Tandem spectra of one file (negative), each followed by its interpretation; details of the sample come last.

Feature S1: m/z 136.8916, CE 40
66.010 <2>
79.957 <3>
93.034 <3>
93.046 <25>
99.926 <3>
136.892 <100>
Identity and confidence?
Unassigned. RT = 6.3 min

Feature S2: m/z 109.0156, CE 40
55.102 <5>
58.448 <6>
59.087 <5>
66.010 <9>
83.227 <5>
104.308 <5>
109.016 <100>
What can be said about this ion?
Ion formula probably C3HN4O-. A better scan would help confirm this. RT = 6.5 min

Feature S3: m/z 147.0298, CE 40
57.035 <36> [C3H5O-]
59.014 <52> [C2H3O2-]
64.007 <10>
66.010 <100>
85.029 <69> [C4H5O2-]
87.009 <88> [C3H3O3-]
92.013 <67>
103.041 <10> [C4H7O3-]
119.024 <56>
129.020 <27> [C5H5O4-]
147.031 <79> [precursor]
What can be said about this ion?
The ion is C5H7O5-. Estimated probability 0.95. RT = 6.7 min

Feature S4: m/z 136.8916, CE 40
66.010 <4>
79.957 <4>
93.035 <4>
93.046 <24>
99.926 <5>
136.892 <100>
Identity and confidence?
Unassigned. RT = 6.8 min

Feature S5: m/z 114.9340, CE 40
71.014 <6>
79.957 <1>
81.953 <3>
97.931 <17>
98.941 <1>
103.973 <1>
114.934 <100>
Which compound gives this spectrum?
Likely inorganic or metal-containing ion. Estimated probability 0.65. The spectrum may be mixed. RT = 6.9 min

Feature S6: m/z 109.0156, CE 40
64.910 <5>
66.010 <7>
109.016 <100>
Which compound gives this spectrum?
Ion formula probably C3HN4O-. A better scan would help confirm this. Estimated probability 0.71. RT = 6.9 min

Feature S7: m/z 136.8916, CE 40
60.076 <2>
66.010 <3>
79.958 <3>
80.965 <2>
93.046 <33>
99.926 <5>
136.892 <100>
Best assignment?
Likely inorganic or metal-containing ion. A better scan would help confirm this. Estimated probability 0.75. RT = 7.4 min

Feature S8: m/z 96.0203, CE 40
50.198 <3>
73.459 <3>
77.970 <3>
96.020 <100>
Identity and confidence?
The ion is C3H2N3O-. A better scan would help confirm this. RT = 7.5 min

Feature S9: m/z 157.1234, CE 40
59.014 <100> [C2H3O2-]
111.884 <11>
112.955 <14>
114.934 <56>
157.123 <100> [precursor]
Best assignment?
Likely formula C9H18O2 ([M-H]-, ion C9H17O2-). Estimated probability 0.87. The spectrum may be mixed. RT = 7.8 min.
Candidates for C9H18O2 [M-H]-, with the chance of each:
  3,5,5-trimethyl-hexanoic acid, CC(CC(=O)O)CC(C)(C)C (25%)
  Heptyl acetate, CCCCCCCOC(C)=O (6%)
  4-Methyl-octanoic Acid, CCCCC(C)CCC(=O)O (4%)
  7-methyloctanoic acid, CC(C)CCCCCC(=O)O (4%)
  other (61%)

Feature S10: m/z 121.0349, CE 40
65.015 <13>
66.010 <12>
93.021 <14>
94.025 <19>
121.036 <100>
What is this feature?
Likely formula C4H3N5 ([M-H]-, ion C4H2N5-). What was isolated is the M+1 isotope of that ion. Estimated probability 0.79. The spectrum may be mixed. RT = 8.0 min

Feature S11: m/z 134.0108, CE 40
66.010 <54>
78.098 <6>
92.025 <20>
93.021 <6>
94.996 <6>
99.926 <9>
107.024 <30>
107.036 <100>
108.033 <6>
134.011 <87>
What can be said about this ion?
No annotation. The spectrum may be mixed. RT = 8.0 min

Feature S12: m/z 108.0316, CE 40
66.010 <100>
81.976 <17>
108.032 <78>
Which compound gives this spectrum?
The ion is C3H2N5-. Possibly formed in the source. Estimated probability 0.95. RT = 8.2 min

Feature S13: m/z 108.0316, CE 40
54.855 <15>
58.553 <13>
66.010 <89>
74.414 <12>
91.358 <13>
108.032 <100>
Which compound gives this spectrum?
The ion is C3H2N5-. Possibly formed in the source. Estimated probability 0.96. RT = 8.4 min

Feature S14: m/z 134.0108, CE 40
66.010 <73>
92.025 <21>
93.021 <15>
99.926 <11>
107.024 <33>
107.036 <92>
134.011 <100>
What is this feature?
No annotation. The spectrum may be mixed. RT = 8.5 min

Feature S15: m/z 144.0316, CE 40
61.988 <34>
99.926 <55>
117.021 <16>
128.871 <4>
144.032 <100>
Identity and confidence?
Ion formula probably C6H2N5-. RT = 8.5 min

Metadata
Acquired on: Thermo Orbitrap Exploris 120
Run type: pooled QC
This injection: material: Colon; chromatography: HILIC; Premier ZHILIC column (2.1 × 100 mm, 1.7 μm)
Data set: In Vivo Metabolic Flux Analysis of Glycolysis and the Pentose Phosphate Pathway Using U-¹³C-Glucose Stable Isotope Tracing
